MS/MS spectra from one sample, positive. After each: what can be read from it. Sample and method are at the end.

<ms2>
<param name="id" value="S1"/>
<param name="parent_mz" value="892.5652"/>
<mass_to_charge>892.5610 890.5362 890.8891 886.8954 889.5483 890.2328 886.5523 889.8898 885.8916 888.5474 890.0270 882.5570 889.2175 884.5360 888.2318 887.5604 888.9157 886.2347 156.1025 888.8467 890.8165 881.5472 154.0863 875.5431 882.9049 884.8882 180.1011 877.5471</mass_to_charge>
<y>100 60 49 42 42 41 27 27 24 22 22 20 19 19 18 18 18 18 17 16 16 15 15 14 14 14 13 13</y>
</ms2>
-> Fragments with one fitting formula: 156.1025 C8H14NO2+, 154.0863 C8H12NO2+. No confident formula. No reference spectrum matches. Elutes at 210 s.

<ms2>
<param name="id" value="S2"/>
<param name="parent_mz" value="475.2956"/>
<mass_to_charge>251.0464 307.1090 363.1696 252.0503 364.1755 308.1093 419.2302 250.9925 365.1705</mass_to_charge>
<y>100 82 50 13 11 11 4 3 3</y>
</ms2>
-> [M+H]+ of C28H43O4P; best candidate, uncertain: bis(2,4-ditert-butylphenyl) hydrogen phosphate, CC(C)(C)c1ccc(OP(=O)(O)Oc2ccc(C(C)(C)C)cc2C(C)(C)C)c(C(C)(C)C)c1. Likely class: Organic phosphoric acids and derivatives. A better scan would help confirm this. Confidence 0.51. Elutes at 428 s.
Assigned peaks: 251.0464: C12H12O4P+ | 307.1090: C16H20O4P+
Candidates for C28H43O4P [M+H]+, with the chance of each: 51% bis(2,4-ditert-butylphenyl) hydrogen phosphate, CC(C)(C)c1ccc(OP(=O)(O)Oc2ccc(C(C)(C)C)cc2C(C)(C)C)c(C(C)(C)C)c1 | 49% something else

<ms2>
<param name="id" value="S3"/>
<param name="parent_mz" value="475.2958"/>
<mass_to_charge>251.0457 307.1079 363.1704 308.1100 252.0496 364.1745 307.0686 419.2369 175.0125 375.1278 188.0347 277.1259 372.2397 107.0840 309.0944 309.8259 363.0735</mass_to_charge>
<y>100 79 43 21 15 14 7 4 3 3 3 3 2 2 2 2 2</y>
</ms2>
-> Composition C28H44O4P+; not identified further. A better scan would help confirm this. Elutes at 430 s.

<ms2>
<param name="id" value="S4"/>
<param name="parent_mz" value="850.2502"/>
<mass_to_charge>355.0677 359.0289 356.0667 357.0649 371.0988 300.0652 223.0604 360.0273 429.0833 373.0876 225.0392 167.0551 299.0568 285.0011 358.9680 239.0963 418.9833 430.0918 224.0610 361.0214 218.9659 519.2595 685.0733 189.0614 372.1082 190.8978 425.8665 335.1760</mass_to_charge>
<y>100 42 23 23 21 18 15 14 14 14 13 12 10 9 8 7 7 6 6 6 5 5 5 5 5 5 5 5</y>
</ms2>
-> Reads as siloxane background ion. Confidence 0.95. Elutes at 567 s.

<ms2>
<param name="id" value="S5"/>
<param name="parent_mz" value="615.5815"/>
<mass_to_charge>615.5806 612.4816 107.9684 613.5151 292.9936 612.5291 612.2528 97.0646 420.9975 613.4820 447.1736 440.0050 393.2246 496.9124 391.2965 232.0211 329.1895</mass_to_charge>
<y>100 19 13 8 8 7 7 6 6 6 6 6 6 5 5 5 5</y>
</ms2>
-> Composition C38H76N2NaO2+; not identified further. This ion alone may not settle the call. Elutes at 572 s.

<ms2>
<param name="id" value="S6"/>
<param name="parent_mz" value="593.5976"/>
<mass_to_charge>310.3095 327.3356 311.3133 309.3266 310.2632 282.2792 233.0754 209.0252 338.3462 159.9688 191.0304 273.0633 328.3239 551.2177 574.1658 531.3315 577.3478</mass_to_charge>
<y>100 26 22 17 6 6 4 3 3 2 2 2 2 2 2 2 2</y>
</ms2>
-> Ion formula probably C38H77N2O2+. A better scan would help confirm this. Confidence 0.70. Elutes at 573 s.
Assigned peaks: 282.2792: C18H36NO+ | 309.3266: C20H41N2+ | 310.3095: C20H40NO+
Candidates for C38H76N2O2 [M+H]+, with the chance of each: 32% CCCCCCCCCCCCCCCCCC(=O)NCCNC(=O)CCCCCCCCCCCCCCCCC | 3% CC(C)CCCCCCCCCCCCCCC(=O)NCCNC(=O)CCCCCCCCCCCCCCC(C)C | 65% something else

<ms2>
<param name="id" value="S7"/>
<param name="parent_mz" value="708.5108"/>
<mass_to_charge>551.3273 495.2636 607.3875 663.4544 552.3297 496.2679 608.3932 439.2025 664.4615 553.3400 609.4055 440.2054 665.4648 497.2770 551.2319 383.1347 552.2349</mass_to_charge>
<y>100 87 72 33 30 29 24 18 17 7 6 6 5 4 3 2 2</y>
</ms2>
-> Mass differences fit C2H7N to 663.4544. Ranked ion formulas (unconfirmed): C37H76NO7P2+ (score 0.23, explains 65%). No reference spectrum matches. Elutes at 615 s.

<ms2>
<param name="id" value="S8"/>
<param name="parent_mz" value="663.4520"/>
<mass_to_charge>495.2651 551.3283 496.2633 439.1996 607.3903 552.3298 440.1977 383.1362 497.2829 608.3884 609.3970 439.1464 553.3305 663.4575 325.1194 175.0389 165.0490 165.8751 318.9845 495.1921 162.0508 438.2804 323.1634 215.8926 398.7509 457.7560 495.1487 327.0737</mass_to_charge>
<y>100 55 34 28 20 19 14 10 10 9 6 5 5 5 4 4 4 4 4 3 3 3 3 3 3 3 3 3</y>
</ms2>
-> Likely Tris(2,4-di-tert-butylphenyl)phosphate, CC(C)(C)c1ccc(OP(=O)(Oc2ccc(C(C)(C)C)cc2C(C)(C)C)Oc2ccc(C(C)(C)C)cc2C(C)(C)C)c(C(C)(C)C)c1 (C42H63O4P, [M+H]+). Likely class: Organic phosphoric acids and derivatives. Confidence 0.82. Elutes at 615 s.
Assigned peaks: 495.2651: C30H40O4P+ | 497.2829: C30H42O4P+ | 551.3283: C34H48O4P+ | 607.3903: C38H56O4P+ | 663.4575: C42H64O4P+ (precursor)
Candidates for C42H63O4P [M+H]+, with the chance of each: 82% Tris(2,4-di-tert-butylphenyl)phosphate, CC(C)(C)c1ccc(OP(=O)(Oc2ccc(C(C)(C)C)cc2C(C)(C)C)Oc2ccc(C(C)(C)C)cc2C(C)(C)C)c(C(C)(C)C)c1 | 18% something else

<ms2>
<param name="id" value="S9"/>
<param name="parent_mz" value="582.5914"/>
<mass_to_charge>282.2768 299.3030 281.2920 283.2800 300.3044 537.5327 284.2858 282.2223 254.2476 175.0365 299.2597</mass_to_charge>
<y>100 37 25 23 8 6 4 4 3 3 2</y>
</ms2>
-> Ion formula probably C36H76N3O2+. A better scan would help confirm this. Elutes at 627 s.

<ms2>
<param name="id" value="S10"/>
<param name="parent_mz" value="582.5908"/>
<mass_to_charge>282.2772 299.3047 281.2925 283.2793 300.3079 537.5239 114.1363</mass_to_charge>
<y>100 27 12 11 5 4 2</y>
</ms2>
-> Ion formula probably C36H76N3O2+. A better scan would help confirm this. Elutes at 628 s.

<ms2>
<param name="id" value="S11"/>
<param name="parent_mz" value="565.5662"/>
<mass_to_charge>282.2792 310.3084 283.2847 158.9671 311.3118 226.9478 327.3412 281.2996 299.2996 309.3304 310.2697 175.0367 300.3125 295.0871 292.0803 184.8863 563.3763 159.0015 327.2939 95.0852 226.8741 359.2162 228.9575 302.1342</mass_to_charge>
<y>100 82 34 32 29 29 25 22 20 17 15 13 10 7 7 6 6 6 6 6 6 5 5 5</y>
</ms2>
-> Composition C36H73N2O2+; not identified further. A better scan would help confirm this. Elutes at 689 s.

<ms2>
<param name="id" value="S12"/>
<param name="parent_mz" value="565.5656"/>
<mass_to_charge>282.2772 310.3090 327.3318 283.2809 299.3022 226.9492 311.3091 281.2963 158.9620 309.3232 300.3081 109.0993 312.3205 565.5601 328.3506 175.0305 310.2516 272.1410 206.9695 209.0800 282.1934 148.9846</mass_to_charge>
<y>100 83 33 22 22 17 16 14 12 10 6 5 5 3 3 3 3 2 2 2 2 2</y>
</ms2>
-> Composition C36H73N2O2+; not identified further. A better scan would help confirm this. Elutes at 692 s.

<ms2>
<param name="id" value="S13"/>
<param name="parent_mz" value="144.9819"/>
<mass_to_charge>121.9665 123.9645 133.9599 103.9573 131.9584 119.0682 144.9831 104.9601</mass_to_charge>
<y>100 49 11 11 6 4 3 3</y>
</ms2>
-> Reads as inorganic or metal-containing ion. Confidence 0.80. Elutes at 731 s.

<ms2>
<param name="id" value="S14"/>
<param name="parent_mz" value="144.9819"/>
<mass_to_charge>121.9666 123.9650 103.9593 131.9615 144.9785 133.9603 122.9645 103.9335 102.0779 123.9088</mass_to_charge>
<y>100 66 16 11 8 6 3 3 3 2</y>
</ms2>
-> Reads as inorganic or metal-containing ion. Confidence 0.80. Elutes at 732 s.

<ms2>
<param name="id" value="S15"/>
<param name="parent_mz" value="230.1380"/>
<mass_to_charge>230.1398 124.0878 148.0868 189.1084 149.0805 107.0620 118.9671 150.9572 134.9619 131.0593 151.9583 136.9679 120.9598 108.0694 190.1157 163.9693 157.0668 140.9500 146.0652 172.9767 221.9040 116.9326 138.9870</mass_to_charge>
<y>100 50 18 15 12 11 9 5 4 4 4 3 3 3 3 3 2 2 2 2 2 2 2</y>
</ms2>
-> Ion formula probably C11H20NO4+. A better scan would help confirm this. Confidence 0.79. Elutes at 741 s.
Assigned peaks: 149.0805: C6H13O4+ | 230.1398: C11H20NO4+ (precursor)

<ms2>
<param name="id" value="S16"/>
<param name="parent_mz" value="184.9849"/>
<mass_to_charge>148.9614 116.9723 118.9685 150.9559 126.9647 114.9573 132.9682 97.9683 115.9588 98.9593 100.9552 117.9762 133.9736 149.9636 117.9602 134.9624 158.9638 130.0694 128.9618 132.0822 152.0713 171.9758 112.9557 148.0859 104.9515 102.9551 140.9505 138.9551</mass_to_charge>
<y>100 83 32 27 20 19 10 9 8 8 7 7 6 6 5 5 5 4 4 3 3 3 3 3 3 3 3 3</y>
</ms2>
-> Reads as inorganic or metal-containing ion. Confidence 0.80. Elutes at 744 s.

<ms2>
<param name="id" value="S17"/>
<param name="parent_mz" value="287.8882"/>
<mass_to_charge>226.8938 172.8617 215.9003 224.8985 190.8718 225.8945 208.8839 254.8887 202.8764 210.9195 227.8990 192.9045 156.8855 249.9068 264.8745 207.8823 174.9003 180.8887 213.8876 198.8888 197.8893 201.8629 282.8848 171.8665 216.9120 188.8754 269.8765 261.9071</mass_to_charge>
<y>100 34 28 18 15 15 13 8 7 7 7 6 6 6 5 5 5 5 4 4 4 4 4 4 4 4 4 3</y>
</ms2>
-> Reads as inorganic or metal-containing ion. Confidence 0.80. Elutes at 758 s.

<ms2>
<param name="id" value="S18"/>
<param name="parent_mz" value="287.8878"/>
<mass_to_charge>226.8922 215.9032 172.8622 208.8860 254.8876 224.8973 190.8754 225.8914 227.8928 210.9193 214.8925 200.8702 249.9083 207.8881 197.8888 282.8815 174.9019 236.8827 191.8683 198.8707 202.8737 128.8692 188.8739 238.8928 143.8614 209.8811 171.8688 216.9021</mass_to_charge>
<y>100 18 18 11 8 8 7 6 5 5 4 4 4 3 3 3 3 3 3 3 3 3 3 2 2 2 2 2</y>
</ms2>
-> Reads as inorganic or metal-containing ion. Confidence 0.80. Elutes at 761 s.

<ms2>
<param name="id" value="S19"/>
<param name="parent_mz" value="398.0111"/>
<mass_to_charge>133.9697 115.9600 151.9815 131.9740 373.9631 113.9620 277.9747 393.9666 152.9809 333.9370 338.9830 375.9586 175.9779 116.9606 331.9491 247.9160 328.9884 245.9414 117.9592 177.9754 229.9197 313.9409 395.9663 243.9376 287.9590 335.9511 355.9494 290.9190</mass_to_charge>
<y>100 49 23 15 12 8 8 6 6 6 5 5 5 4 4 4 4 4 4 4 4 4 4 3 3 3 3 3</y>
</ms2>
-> Reads as inorganic or metal-containing ion. Confidence 0.80. Elutes at 778 s.

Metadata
Species named by the depositors: Coral
MS platform: Q Exactive
Dataset: Coral Organelles
Keywords: Coral, non-targted metabolomics
MassIVE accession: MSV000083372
